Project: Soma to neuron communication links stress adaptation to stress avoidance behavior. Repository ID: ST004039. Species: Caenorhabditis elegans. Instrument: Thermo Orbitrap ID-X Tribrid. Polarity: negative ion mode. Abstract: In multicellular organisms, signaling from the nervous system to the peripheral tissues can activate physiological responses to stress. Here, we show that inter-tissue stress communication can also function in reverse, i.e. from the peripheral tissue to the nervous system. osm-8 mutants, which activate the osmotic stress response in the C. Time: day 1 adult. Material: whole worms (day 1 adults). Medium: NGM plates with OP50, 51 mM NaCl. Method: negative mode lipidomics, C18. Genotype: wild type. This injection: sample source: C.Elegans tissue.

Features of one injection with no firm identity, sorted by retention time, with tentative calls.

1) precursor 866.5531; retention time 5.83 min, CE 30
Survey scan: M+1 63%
strong (>30%): 267.2324 [C17H31O2-] 317.2114 [C20H29O3-] 792.5255
medium (5-30%): 130.5318 435.6403
Annotation: Best ion formula, uncertain: C47H81NO11P-.

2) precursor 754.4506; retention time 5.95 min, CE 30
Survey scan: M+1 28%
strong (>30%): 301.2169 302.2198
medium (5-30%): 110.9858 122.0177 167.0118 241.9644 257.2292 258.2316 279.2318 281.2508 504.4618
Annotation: Ion formula C44H66O8P-; adduct and structure open. What was isolated is the M+1 isotope of that ion.

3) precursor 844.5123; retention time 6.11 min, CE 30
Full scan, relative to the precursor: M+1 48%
strong (>30%): 275.2012 [C18H27O2-] 301.2171 [C20H29O2-]
medium (5-30%): 120.0715 257.2263 267.2343 295.2250 355.6705 402.2430 [C27H32NO2-] 578.2882 [C30H45NO8P-] 770.5330 784.4974 807.8931
Annotation: Likely formula C46H74NO8P ([M+HCOO]-, ion C47H75NO10P-). (p = 0.83)

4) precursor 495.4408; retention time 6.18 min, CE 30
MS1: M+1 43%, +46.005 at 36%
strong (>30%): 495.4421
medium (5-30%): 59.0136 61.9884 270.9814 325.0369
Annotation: Best ion formula, uncertain: C31H59O4-. This scan alone may not settle the call.

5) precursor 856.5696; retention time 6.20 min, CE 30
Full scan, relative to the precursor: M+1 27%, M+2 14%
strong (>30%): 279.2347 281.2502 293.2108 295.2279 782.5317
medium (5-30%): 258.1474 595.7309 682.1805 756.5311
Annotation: [M+CH3COO]- of PC 36:4;O, C44H80NO9P.

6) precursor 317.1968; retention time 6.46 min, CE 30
strong (>30%): 59.0136 [C2H3O2-] 87.0090 [C3H3O3-] 99.0452 [C5H7O2-] 143.0709 [C7H11O3- (C9H18O3 lost)] 317.2001 [precursor]
medium (5-30%): 59.0105 257.1399 [C13H21O5- (C3H8O lost)]
Annotation: Ion formula C16H29O6-; adduct and structure open. This scan alone may not settle the call. (p = 0.96) The spectrum may be mixed.

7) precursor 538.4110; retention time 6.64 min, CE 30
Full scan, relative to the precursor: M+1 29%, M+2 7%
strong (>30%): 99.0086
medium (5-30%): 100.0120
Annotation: Tentative formulas, best first: C31H56NO6- (64% of fragment height). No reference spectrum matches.

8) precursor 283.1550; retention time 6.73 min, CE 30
strong (>30%): 99.0450 [C5H7O2- (C10H16O3 lost)] 239.1656 [C14H23O3- (CO2 lost)] 283.1557 [precursor]
Annotation: Ion formula C15H23O5-; adduct and structure open. This scan alone may not settle the call. (p = 0.93) The spectrum may be mixed.

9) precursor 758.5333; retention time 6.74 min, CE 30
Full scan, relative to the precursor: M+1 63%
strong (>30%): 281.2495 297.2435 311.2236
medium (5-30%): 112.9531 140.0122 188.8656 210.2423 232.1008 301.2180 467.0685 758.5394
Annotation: Ion formula C41H77NO9P-; adduct and structure open.

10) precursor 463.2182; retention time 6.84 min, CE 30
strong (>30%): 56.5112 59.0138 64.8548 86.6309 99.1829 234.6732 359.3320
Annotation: Best ion formula, uncertain: C21H35O11-. This ion alone may not settle the call. Some main peaks are unassigned, so the spectrum may be mixed. The spectrum may be mixed.

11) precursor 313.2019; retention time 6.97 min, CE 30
strong (>30%): 57.0346 [C3H5O-] 59.0138 [C2H3O2-] 91.0223
medium (5-30%): 87.0091 [C3H3O3-] 103.9175 143.0705 [C7H11O3- (C10H18O2 lost)]
Annotation: Best ion formula, uncertain: C17H29O5-. (p = 0.55) The spectrum may be mixed.

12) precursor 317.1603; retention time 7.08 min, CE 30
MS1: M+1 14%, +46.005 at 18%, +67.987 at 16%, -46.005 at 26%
strong (>30%): 57.0346 [C3H5O-] 59.0138 [C2H3O2-] 87.0088 [C3H3O3-] 99.0452 [C5H7O2-] 317.1595 [precursor]
medium (5-30%): 117.0637 121.0607 130.0126 164.0699 226.7935 235.9752
Annotation: Best ion formula, uncertain: C15H25O7-. (p = 0.84)

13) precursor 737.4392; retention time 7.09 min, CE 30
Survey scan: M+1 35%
strong (>30%): 241.2174 [C15H29O2-] 301.2182 [C20H29O2-] 737.4398 [precursor]
medium (5-30%): 143.1752 157.0913 456.5485
Annotation: Best ion formula, uncertain: C40H66O10P-.

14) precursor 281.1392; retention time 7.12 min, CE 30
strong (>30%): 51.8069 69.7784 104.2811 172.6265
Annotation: Best ion formula, uncertain: C15H21O5-. This ion alone may not settle the call. The spectrum may be mixed.

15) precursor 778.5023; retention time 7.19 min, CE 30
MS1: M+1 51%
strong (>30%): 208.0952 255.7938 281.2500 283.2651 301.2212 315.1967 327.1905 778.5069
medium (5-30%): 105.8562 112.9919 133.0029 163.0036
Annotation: A weak lead: PE 38:6;O, C43H74NO9P, [M-H]-.

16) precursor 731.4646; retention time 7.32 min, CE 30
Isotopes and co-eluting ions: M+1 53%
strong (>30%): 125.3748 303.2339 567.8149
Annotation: Ion formula C42H68O8P-; adduct and structure open. This scan alone may not settle the call. Some main peaks are unassigned, so the spectrum may be mixed.

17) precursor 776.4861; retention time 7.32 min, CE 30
strong (>30%): 257.2286 267.2330 [C17H31O2-] 301.2175 [C20H29O2-]
medium (5-30%): 120.8883 152.9961 [C3H6O5P-] 265.2288 495.2757 [C30H39O6-]
Annotation: Likely formula C43H72NO9P ([M-H]-, ion C43H71NO9P-). (p = 0.72)

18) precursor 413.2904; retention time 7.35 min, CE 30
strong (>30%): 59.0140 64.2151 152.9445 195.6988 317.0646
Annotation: Best ion formula, uncertain: C23H41O6-. Some main peaks are unassigned, so the spectrum may be mixed. The spectrum may be mixed.

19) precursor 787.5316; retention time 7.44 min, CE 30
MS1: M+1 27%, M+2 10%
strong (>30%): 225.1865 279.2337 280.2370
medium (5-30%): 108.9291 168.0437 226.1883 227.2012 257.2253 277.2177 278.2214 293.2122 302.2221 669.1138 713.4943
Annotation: Best ion formula, uncertain: C42H77NO10P-. Class: Glycerophospholipids. What was isolated is the M+1 isotope of that ion. (p = 0.75)
